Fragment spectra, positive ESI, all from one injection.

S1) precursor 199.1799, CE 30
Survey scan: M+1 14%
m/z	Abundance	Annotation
199.1810	100	C11H23N2O+ precursor
185.0569	3
182.1897	7
181.1214	5
180.1749	3
163.1485	5
153.1263	4
152.9683	6
139.1113	8	C9H15O+ (C2H8N2 lost)
137.0965	3
135.1176	5	C10H15+ (CH8N2O lost)
134.9584	3
123.0804	5
121.1010	18	C9H13+ (C2H10N2O lost)
111.1167	13	C8H15+ (C3H8N2O lost)
109.1014	4	C8H13+ (C3H10N2O lost)
107.0859	10	C8H11+ (C3H12N2O lost)
106.9641	8
100.0761	28	C5H10NO+ (C6H13N lost)
97.0654	6	C6H9O+
95.0863	11	C7H11+
93.0699	10	C7H9+
85.0653	5	C5H9O+
84.9598	3
83.0863	16	C6H11+
81.0709	11	C6H9+
79.0543	3
74.0972	81	C4H12N+
73.0403	64	C2H5N2O+
72.0452	7	C3H6NO+
71.0562	6
69.0708	29	C5H9+
67.0547	4	C5H7+
61.0406	5
57.0705	4	C4H9+
55.0552	7	C4H7+
ID: C11H23N2O+; most likely C11H22N2O as [M+H]+. No structure assigned. (p = 0.90). It comes off at 11.2 min.
Structure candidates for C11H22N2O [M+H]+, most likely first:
  3-cyclohexyl-1,1-diethylurea, CCN(CC)C(=O)NC1CCCCC1: 10%
  not listed: 90%

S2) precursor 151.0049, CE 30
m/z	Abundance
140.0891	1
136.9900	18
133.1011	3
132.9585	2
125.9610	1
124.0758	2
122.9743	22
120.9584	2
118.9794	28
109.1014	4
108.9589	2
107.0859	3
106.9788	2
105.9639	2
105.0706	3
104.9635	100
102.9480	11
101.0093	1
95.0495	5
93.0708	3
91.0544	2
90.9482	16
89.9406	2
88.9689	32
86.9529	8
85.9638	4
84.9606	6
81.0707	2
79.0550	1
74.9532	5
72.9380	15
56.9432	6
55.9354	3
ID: Likely inorganic or metal-containing ion. (p = 0.80). It comes off at 11.2 min.

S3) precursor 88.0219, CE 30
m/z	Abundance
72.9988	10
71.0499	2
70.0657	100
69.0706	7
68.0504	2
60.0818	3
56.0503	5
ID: Not annotated. It comes off at 11.2 min.

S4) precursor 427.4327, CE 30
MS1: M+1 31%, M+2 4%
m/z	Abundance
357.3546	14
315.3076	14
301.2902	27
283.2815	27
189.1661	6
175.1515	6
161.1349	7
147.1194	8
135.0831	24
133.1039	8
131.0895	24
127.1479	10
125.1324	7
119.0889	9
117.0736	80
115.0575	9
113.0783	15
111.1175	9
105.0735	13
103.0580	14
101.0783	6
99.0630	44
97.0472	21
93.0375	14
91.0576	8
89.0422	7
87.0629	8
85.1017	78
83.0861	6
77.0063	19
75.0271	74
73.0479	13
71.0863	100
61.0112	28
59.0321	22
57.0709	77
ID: Fragments with one fitting formula: 125.1324 C9H17+, 111.1175 C8H15+, 85.1017 C6H13+, 83.0861 C6H11+, 71.0863 C5H11+. It comes off at 11.2 min.

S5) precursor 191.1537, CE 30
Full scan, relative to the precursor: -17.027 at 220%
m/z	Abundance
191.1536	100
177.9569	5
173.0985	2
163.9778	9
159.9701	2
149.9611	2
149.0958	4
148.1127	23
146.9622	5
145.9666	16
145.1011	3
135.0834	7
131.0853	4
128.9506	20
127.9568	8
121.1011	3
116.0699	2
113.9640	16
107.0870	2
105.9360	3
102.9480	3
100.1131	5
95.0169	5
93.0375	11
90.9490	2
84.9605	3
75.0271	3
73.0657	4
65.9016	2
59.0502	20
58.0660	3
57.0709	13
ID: Fragments with one fitting formula: 148.1127 C10H14N+, 121.1011 C9H13+. It comes off at 11.2 min.

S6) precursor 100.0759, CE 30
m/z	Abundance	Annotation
100.0760	100	C5H10NO+ precursor
97.0464	1
83.0862	10
82.0297	1
72.0452	1	C3H6NO+ (C2H4 lost)
71.0499	1	C4H7O+ (CH3N lost)
69.0342	2	C4H5O+ (CH5N lost)
58.0295	3	C2H4NO+ (C3H6 lost)
57.0709	1	C4H9+ (HNCO lost)
56.0503	1	C3H6N+ (C2H4O lost)
55.0552	7	C4H7+ (CH3NO lost)
53.0838	1
ID: Tentative composition C5H10NO+. (p = 0.85). It comes off at 11.2 min.

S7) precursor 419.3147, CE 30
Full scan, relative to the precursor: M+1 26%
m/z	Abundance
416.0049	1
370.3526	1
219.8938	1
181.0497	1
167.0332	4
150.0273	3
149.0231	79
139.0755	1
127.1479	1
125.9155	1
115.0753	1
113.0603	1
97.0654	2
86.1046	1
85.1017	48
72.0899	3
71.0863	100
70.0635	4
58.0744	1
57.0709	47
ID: Fragments with one fitting formula: 85.1017 C6H13+, 71.0863 C5H11+. It comes off at 11.2 min.

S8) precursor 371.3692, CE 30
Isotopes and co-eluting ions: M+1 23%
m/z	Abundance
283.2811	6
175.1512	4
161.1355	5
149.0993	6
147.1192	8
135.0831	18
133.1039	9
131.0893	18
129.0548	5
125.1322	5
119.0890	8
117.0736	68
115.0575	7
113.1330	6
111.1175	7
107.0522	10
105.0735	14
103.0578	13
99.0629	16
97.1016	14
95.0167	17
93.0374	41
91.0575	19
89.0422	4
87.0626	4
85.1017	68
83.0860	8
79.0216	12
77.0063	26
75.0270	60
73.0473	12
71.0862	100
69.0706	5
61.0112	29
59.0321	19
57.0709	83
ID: Fragments with one fitting formula: 113.1330 C8H17+, 111.1175 C8H15+, 97.1016 C7H13+, 85.1017 C6H13+, 83.0860 C6H11+, 71.0862 C5H11+, 69.0706 C5H9+. It comes off at 11.2 min.

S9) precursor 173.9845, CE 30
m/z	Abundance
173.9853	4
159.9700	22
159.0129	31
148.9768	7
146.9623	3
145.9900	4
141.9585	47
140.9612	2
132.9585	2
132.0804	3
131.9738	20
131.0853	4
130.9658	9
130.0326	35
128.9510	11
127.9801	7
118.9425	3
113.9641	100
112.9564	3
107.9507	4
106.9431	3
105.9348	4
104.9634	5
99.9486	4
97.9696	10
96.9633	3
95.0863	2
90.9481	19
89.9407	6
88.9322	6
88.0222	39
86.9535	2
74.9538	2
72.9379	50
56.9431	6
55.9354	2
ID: Likely inorganic or metal-containing ion. (p = 0.80). It comes off at 11.2 min.

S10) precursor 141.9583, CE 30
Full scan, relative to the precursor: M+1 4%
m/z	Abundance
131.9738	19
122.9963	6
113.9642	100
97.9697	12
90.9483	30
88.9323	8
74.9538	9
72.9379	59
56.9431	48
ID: Likely inorganic or metal-containing ion. (p = 0.80). It comes off at 11.2 min.

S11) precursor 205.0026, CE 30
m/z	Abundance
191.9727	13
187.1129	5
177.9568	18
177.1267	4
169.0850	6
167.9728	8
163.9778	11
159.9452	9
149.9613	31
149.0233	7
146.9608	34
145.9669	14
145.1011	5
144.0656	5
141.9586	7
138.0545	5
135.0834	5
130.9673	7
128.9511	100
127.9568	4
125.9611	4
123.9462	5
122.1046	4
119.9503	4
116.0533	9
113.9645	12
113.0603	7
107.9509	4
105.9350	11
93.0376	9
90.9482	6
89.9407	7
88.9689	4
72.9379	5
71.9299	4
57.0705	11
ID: Likely inorganic or metal-containing ion. (p = 0.80). It comes off at 11.3 min.

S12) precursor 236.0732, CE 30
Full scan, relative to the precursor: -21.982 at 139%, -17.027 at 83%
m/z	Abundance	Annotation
219.0487	100	C12H11O2S+ (NH3 lost)
207.1468	7
191.1410	9
190.1225	25
189.8369	7
179.1057	50
177.1290	11
159.0663	14
155.1060	8
141.0009	19	C6H5O2S+ (C6H9N lost)
135.1146	6
130.9431	7
123.0804	12	C8H11O+
121.1011	7	C9H13+
86.0971	35
81.0707	9	C6H9+
57.0705	27	C4H9+
ID: [M+NH4]+ of C12H10O2S; best candidate, uncertain: Diphenylsulfone, O=S(=O)(c1ccccc1)c1ccccc1. (p = 0.53). It comes off at 11.3 min.
Structure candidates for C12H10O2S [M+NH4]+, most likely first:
  Diphenylsulfone, O=S(=O)(c1ccccc1)c1ccccc1: 53%
  not listed: 47%

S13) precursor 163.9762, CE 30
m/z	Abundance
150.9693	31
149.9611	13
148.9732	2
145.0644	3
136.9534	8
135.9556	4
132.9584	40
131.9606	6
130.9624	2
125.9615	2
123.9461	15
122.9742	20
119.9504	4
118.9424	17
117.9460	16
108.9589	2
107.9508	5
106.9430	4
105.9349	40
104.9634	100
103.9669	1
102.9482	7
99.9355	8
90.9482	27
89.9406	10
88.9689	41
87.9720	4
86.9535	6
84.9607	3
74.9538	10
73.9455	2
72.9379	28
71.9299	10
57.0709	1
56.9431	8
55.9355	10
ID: Likely inorganic or metal-containing ion. (p = 0.80). It comes off at 11.3 min.

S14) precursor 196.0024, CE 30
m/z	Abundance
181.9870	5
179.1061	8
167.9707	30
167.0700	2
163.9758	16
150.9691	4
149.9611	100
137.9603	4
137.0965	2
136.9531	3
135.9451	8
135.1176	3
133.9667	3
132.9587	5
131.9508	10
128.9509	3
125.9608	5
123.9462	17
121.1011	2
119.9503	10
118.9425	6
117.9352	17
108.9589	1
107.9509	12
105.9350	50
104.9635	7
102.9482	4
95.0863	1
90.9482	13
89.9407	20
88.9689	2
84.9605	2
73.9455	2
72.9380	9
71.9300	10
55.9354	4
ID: Likely inorganic or metal-containing ion. (p = 0.80). It comes off at 11.3 min.

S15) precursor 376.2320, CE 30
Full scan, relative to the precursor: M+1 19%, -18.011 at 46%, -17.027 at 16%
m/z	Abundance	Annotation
369.8529	39
289.9309	51
169.0850	68
121.1011	41	C9H13+
115.0753	47	C6H11O2+
113.0603	98	C6H9O2+
109.0647	45	C7H9O+
101.0603	64	C5H9O2+
99.0453	76	C5H7O2+
97.0655	72	C6H9O+
95.0863	56	C7H11+
88.0763	100
57.0345	44	C3H5O+
51.9579	39
ID: Tentative composition C18H34NO7+. (p = 0.78). It comes off at 11.3 min.

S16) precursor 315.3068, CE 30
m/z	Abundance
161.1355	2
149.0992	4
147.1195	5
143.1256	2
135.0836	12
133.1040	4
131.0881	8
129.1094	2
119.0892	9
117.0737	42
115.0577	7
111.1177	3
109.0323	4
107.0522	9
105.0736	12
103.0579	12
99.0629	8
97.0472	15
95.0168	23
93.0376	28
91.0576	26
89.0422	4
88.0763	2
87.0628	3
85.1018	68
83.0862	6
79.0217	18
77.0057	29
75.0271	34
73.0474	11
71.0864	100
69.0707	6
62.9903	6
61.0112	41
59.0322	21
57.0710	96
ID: Fragments with one fitting formula: 85.1018 C6H13+, 83.0862 C6H11+. It comes off at 11.3 min.

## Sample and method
Source: Homo sapiens
Mass spectrometer: Agilent 6545 QTOF
Material: breast cancer cells
Strain: MDA-MB-231
Extract: 80% methanol
Genotype: control (empty vector)
Run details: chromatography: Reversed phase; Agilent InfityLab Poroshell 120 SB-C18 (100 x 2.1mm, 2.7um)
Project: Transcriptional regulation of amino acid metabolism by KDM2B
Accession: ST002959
